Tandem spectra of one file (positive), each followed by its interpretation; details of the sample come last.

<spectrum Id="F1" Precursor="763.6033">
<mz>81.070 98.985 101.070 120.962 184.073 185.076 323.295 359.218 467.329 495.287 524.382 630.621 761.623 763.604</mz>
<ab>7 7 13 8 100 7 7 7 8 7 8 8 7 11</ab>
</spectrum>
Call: A weak lead: PC 34:0, C42H84NO8P, [M+H]+. The selected precursor is its M+1 isotope peak. RT = 11.7 min

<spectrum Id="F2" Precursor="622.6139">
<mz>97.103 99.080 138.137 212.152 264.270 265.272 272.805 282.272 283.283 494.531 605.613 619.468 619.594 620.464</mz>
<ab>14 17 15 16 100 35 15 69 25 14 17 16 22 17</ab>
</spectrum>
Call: C40H80NO3+; most likely C40H79NO3 as [M+H]+. No structure assigned. Much of the strong signal is not assigned to this ion. RT = 11.2 min

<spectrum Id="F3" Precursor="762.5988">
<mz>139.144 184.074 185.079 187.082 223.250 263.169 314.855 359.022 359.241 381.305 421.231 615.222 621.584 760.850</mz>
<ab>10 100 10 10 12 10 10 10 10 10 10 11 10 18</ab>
<ion>"" "" "" "" "" "" "" "" "" "C26H39NO+•" "" "" "C40H77O4+" ""</ion>
</spectrum>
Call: Tentative composition C42H85NO8P+. Likely class: Glycerophospholipids. RT = 12.2 min

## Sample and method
Organism or sample type: Homo sapiens sputum microbiota with fermented food microbes
Instrument: maXis
Treatment: co-culture with fermented food FF5
Material: cystic fibrosis sputum
Title: CF Sputum vs. Food
Keywords: sputum
